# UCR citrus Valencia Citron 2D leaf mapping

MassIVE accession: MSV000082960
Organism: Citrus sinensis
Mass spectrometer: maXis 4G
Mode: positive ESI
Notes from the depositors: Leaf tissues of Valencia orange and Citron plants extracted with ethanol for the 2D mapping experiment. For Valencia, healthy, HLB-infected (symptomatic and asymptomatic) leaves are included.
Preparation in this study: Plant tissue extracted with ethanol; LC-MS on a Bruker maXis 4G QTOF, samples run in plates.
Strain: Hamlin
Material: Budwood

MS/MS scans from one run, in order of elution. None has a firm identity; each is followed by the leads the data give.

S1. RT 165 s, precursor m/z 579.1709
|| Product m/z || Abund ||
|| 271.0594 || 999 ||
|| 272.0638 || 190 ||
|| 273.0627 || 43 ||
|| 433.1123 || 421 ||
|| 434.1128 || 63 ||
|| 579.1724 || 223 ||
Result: [M+H]+ of C27H30O14; a weak lead is Isorhoifolin, CC1OC(OCC2OC(Oc3cc(O)c4c(=O)cc(-c5ccc(O)cc5)oc4c3)C(O)C(O)C2O)C(O)C(O)C1O or something close to it.
Chance of each structure for C27H30O14 [M+H]+: 0.66 Isorhoifolin, CC1OC(OCC2OC(Oc3cc(O)c4c(=O)cc(-c5ccc(O)cc5)oc4c3)C(O)C(O)C2O)C(O)C(O)C1O; 0.34 not listed
Assigned peaks: 579.1724 precursor; 271.0594 C15H11O5+

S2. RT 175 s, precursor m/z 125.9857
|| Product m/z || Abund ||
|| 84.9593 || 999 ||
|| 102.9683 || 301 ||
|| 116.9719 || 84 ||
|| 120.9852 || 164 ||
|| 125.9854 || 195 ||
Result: Likely calcium adduct ion: CaC3H4NO2+.

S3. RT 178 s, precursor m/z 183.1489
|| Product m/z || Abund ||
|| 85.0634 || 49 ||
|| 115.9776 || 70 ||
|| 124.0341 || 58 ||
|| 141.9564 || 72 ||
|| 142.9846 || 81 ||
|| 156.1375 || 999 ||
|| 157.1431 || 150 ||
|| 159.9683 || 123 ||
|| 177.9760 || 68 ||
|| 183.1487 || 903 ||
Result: C10H19N2O+; most likely C10H18N2O as [M+H]+. No structure assigned.
Assigned peaks: 183.1487 precursor; 156.1375 C9H18NO+ (HCN lost); 85.0634 C5H9O+ (C5H10N2 lost)

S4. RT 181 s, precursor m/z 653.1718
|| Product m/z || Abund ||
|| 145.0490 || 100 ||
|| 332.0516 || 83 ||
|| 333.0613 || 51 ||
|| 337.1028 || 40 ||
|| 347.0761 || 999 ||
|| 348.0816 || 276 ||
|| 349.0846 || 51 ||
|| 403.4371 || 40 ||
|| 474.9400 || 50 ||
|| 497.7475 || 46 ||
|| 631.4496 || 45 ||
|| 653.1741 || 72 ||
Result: Composition C29H33O17+; not identified further. This scan alone may not settle the call.

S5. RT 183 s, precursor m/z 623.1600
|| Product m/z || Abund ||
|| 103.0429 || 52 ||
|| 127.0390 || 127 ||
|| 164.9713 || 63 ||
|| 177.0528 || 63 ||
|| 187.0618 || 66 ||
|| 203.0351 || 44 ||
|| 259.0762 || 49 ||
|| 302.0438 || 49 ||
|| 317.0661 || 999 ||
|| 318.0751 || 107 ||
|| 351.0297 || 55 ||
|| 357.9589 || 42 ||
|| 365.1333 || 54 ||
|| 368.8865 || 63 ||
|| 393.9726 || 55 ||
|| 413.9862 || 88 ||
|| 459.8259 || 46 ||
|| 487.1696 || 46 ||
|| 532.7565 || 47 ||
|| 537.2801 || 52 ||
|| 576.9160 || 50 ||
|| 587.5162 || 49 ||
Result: Composition C28H31O16+; not identified further. This scan alone may not settle the call.

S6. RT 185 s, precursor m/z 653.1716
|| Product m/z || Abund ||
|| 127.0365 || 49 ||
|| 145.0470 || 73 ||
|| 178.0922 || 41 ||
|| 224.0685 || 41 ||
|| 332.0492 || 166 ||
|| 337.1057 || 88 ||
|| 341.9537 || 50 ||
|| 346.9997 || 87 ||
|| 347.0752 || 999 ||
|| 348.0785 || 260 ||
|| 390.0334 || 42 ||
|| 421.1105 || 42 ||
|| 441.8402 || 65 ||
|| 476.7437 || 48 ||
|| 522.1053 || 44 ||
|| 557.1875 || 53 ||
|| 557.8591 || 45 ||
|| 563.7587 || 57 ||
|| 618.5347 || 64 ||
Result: Best ion formula, uncertain: C29H33O17+.
Assigned peaks: 421.1105 C20H21O10+; 347.0752 C17H15O8+; 337.1057 C20H17O5+

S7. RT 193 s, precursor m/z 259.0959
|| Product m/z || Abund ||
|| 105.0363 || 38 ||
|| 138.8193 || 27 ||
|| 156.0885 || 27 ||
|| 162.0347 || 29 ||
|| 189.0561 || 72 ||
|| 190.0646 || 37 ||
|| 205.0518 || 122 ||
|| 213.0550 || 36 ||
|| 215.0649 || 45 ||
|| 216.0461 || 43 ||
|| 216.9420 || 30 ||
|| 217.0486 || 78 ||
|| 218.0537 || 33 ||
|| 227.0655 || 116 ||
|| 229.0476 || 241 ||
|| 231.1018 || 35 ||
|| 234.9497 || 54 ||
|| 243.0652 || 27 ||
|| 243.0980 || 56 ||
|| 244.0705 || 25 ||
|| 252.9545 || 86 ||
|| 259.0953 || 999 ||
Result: Composition C15H15O4+; not identified further.

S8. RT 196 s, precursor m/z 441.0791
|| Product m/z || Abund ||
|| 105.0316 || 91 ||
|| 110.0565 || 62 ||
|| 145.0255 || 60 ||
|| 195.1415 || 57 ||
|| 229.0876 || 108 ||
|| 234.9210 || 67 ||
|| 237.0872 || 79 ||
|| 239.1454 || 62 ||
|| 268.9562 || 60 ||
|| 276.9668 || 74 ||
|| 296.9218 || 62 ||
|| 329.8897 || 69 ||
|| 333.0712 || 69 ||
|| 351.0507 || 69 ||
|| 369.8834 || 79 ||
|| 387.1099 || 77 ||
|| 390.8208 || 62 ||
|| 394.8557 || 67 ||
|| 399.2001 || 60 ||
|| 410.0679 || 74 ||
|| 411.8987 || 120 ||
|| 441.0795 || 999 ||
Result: Composition C20H18NaO10+; not identified further. This ion alone may not settle the call.

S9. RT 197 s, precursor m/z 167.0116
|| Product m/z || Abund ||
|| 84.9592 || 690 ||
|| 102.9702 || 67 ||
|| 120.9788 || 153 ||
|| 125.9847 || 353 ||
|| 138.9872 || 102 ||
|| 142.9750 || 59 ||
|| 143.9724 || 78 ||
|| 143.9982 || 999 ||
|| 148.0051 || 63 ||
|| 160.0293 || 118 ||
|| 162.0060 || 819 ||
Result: Likely calcium adduct ion: CaC5H7N2O2+.

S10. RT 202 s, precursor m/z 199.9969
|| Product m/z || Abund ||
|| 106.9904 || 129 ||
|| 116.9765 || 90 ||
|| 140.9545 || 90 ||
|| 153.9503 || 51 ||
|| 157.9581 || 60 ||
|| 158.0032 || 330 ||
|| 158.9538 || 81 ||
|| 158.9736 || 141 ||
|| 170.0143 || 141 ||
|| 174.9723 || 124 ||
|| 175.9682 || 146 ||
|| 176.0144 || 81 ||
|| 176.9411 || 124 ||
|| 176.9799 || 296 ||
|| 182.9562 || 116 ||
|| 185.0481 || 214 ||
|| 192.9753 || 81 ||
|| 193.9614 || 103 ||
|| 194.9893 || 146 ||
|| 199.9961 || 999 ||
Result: Reads as inorganic or metal-containing ion.

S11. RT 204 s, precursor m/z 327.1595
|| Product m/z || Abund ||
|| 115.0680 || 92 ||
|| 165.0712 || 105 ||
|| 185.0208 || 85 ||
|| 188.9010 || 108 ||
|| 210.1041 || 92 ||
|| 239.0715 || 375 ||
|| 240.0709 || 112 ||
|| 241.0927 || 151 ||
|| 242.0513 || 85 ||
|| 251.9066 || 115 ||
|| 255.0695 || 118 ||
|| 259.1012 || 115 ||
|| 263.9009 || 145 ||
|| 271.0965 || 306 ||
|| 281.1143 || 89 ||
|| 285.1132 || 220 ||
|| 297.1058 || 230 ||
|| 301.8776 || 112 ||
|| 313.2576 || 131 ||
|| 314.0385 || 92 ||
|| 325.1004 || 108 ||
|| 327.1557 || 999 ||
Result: Best ion formula, uncertain: C20H23O4+. This scan alone may not settle the call.

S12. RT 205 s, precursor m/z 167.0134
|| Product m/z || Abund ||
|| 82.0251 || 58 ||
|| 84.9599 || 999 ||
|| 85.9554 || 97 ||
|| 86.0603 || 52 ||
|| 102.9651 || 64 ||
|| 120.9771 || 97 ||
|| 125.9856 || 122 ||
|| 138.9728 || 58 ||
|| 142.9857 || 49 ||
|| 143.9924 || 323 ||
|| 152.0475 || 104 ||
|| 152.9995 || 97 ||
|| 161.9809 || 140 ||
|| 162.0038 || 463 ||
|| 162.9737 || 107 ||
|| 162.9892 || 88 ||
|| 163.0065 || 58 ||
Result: Likely calcium adduct ion: CaC5H7N2O2+.

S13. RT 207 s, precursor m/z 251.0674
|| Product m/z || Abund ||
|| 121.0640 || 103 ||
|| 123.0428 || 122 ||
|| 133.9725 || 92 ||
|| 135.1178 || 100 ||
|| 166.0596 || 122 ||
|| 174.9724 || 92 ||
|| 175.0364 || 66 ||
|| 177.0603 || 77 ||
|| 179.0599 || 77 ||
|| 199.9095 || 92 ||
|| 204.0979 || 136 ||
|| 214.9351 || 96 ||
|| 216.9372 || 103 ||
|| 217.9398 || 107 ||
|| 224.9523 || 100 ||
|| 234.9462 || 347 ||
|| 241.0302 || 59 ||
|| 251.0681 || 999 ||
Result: Best ion formula, uncertain: C14H12NaO3+. This ion alone may not settle the call.

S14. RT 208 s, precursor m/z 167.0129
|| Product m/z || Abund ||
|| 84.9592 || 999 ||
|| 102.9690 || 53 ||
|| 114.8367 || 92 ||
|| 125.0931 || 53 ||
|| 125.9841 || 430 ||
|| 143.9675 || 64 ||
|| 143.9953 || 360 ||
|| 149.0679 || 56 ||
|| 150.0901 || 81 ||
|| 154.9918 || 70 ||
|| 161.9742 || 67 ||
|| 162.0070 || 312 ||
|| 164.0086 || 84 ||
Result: Reads as inorganic or metal-containing ion.

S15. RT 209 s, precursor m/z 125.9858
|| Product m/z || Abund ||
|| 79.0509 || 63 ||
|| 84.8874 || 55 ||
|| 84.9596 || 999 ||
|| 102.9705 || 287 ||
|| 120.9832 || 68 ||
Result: Likely calcium adduct ion: CaC3H4NO2+.

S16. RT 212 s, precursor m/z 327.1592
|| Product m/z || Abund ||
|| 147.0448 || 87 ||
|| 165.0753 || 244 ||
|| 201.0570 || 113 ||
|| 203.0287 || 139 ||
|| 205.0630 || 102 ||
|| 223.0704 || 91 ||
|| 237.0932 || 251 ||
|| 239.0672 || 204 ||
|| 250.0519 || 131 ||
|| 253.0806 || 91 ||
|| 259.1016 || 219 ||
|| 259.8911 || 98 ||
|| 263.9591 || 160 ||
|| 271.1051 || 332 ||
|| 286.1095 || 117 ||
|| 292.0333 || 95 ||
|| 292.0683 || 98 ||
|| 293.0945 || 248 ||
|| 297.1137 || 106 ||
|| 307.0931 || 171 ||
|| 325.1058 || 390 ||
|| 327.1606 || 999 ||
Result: No annotation.

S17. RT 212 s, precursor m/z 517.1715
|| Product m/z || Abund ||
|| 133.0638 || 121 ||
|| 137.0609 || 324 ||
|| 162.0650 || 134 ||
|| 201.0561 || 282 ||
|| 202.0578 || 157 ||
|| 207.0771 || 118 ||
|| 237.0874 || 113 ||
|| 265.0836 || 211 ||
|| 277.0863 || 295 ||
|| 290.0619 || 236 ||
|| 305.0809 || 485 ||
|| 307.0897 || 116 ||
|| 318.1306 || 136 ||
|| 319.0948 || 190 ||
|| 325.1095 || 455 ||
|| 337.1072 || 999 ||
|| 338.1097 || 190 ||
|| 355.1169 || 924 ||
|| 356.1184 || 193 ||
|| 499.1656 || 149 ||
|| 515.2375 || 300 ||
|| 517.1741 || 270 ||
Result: Composition C26H29O11+; not identified further. This scan alone may not settle the call.

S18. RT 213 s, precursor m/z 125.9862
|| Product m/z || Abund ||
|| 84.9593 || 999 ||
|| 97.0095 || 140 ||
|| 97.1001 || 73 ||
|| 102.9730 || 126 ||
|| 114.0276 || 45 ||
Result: Likely calcium adduct ion: CaC3H4NO2+. This scan alone may not settle the call.

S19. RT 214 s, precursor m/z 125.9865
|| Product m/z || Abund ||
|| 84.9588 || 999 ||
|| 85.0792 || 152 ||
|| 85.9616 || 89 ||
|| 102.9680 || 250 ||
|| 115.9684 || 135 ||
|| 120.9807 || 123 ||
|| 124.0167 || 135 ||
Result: Likely calcium adduct ion: CaC3H4NO2+. This scan alone may not settle the call.

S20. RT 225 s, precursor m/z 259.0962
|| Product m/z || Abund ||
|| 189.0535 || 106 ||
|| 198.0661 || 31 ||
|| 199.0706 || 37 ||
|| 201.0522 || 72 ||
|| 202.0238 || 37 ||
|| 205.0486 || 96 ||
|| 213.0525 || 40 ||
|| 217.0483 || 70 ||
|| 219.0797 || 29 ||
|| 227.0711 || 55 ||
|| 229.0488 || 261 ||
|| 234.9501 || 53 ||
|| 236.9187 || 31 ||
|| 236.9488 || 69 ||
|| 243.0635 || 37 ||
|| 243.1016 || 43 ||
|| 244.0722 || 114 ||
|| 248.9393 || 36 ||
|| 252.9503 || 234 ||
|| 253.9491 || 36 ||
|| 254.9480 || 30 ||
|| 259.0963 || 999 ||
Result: Composition C15H15O4+; not identified further.

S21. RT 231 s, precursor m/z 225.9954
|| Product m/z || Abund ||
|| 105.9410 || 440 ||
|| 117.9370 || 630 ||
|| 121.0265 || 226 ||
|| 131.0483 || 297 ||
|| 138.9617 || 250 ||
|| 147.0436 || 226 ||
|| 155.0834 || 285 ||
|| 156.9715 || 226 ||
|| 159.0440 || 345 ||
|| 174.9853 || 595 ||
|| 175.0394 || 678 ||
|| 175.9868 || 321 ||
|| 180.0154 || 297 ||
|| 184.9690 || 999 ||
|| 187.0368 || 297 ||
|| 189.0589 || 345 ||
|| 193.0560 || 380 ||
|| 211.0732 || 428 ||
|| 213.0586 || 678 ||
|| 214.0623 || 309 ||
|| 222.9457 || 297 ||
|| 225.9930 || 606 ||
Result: No annotation.

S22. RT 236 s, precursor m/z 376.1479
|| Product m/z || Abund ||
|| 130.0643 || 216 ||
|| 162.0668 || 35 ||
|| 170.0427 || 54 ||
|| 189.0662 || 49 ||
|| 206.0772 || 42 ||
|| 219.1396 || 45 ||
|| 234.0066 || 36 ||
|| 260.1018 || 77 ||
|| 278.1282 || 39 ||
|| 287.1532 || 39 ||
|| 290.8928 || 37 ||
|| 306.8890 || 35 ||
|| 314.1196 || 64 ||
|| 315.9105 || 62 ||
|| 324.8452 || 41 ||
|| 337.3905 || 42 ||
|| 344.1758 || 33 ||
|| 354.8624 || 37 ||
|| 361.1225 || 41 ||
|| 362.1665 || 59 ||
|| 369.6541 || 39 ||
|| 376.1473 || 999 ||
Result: Best ion formula, uncertain: C22H22N3OS+. This scan alone may not settle the call.
